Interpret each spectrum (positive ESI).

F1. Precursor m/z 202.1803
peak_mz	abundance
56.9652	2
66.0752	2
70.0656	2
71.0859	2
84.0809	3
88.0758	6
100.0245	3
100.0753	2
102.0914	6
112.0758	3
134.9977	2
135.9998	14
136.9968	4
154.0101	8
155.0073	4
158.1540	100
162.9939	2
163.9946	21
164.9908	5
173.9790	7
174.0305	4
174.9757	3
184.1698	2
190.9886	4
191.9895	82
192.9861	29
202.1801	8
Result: C11H24NO2+; most likely C11H23NO2 as [M+H]+. No structure assigned. Much of the strong signal is not assigned to this ion. RT = 86 s

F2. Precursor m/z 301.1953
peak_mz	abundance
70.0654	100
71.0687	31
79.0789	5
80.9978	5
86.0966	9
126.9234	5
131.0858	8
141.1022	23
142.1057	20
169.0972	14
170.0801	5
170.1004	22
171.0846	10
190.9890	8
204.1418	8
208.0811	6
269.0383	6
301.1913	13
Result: C14H26N3O4+; most likely C14H25N3O4 as [M+H]+. No structure assigned. What was isolated is the M+1 isotope of that ion. (p = 0.80). RT = 89 s

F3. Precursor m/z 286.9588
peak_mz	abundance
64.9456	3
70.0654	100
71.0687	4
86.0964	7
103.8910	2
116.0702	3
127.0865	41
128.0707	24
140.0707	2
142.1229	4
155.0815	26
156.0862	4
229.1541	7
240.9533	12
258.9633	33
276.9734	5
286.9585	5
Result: Mass differences fit CO to 258.9633, CH2O2 to 240.9533. Fragments with one fitting formula: 86.0964 C5H12N+, 70.0654 C4H8N+. No confident formula. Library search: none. RT = 89 s

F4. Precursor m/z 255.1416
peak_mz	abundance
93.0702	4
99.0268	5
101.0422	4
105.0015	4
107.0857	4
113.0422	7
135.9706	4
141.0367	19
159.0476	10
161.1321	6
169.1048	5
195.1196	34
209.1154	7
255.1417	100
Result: Ion formula probably C14H23O2S+. (p = 0.74). RT = 90 s.
Assigned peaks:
- 93.0702: C7H9+
- 99.0268: C5H7S+
- 101.0422: C5H9S+
- 107.0857: C8H11+
- 113.0422: C6H9S+
- 141.0367: C7H9OS+
- 159.0476: C7H11O2S+ (loss of C7H12)
- 161.1321: C12H17+ (loss of C2H6O2S)
- 169.1048: C10H17S+ (loss of C4H6O2)
- 195.1196: C12H19S+ (loss of C2H4O2)
- 255.1417: C14H23O2S+ precursor

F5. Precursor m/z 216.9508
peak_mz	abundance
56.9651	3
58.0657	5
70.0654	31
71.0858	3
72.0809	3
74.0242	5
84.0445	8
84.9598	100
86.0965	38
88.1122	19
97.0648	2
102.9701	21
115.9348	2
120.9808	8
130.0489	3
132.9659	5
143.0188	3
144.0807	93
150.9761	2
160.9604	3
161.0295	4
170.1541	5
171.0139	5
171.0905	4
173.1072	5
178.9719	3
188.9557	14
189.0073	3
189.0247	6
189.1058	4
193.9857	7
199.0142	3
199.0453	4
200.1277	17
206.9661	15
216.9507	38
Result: Mass differences fit CO to 188.9557. No confident formula. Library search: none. RT = 91 s

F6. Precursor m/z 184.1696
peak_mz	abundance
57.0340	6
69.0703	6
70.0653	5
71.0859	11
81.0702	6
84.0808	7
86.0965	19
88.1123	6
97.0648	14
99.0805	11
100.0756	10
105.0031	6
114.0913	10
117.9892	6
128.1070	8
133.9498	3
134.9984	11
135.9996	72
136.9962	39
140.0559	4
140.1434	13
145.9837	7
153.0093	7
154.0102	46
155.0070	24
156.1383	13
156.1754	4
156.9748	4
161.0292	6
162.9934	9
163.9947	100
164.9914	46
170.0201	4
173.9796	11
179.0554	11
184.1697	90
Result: Ion formula probably C11H22NO+. Much of the strong signal is not assigned to this ion. RT = 94 s

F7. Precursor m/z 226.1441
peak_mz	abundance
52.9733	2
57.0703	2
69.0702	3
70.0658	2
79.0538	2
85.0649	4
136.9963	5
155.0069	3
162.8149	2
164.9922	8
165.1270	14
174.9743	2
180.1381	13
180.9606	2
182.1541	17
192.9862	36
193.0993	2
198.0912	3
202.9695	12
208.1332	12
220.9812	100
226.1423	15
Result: Ion formula probably C12H20NO3+. Much of the strong signal is not assigned to this ion. RT = 95 s

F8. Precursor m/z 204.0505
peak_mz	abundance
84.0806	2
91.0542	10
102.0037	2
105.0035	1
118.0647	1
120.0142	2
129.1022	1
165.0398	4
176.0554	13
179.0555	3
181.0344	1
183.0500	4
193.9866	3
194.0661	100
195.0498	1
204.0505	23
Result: Mass differences fit CO to 176.0554. No confident formula. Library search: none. RT = 96 s

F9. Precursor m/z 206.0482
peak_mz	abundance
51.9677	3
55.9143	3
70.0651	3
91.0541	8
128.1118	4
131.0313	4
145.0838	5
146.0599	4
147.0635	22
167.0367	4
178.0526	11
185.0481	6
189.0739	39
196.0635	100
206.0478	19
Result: Mass differences fit CO to 178.0526. Fragments with one fitting formula: 91.0541 C7H7+. No confident formula. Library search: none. RT = 97 s

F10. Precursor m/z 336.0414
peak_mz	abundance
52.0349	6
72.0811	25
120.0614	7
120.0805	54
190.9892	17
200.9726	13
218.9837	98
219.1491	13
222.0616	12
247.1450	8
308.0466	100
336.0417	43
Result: Mass differences fit CO to 308.0466. Fragments with one fitting formula: 120.0805 C8H10N+, 72.0811 C4H10N+. Tentative formulas, best first: C10H15N3O6PS+ 0.19. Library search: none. RT = 97 s

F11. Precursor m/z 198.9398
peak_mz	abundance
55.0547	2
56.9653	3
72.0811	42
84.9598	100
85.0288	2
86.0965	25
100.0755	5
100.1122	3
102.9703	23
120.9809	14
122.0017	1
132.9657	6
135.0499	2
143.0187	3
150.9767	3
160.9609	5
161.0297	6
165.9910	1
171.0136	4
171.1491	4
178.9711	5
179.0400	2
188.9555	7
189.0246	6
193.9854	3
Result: Likely calcium adduct ion: CaC2H2NO6Na+. (p = 0.55). RT = 100 s

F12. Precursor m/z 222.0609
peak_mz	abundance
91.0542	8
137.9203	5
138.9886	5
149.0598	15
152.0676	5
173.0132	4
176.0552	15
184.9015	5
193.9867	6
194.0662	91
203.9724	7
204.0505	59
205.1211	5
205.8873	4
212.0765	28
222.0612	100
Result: Mass differences fit H2O to 204.0505, CO to 194.0662, CH2O2 to 176.0552. No confident formula. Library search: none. RT = 100 s

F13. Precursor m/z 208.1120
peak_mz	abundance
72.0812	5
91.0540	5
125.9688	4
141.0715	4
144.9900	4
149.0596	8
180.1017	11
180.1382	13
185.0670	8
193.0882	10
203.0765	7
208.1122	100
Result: Composition C15H14N+; not identified further. This scan alone may not settle the call. RT = 101 s

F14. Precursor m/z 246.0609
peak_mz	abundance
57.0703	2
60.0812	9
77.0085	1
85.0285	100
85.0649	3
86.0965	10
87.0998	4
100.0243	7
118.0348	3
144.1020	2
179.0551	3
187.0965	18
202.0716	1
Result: Fragments with one fitting formula: 85.0285 C4H5O2+, 60.0812 C3H10N+. Tentative formulas, best first: C9H12NO7+ 0.85. If right, neutral C9H11NO7, [M+H]+. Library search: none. RT = 102 s

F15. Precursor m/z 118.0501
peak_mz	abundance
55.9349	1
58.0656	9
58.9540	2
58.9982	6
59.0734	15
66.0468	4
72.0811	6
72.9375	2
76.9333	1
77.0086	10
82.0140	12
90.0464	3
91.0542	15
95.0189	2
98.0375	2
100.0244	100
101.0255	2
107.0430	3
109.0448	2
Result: Composition C4H8NO3+; not identified further. Possibly formed in the source. RT = 102 s

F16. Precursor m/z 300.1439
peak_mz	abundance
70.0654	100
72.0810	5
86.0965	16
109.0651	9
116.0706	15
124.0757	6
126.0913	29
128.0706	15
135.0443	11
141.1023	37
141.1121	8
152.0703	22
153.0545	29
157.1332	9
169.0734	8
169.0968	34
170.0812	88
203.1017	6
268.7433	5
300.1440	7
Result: Ion formula probably C14H22NO6+. Another ion of the same compound would help confirm this. (p = 0.57). RT = 106 s.
Assigned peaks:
- 70.0654: C4H8N+
- 72.0810: C4H10N+
- 86.0965: C5H12N+
- 109.0651: C7H9O+
- 116.0706: C5H10NO2+
- 124.0757: C7H10NO+
- 126.0913: C7H12NO+
- 128.0706: C6H10NO2+
- 135.0443: C8H7O2+
- 152.0703: C8H10NO2+
- 153.0545: C8H9O3+
- 170.0812: C8H12NO3+
- 300.1440: C14H22NO6+ precursor

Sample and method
Source given for the study: environmental samples
Instrument: Q Exactive
Preparation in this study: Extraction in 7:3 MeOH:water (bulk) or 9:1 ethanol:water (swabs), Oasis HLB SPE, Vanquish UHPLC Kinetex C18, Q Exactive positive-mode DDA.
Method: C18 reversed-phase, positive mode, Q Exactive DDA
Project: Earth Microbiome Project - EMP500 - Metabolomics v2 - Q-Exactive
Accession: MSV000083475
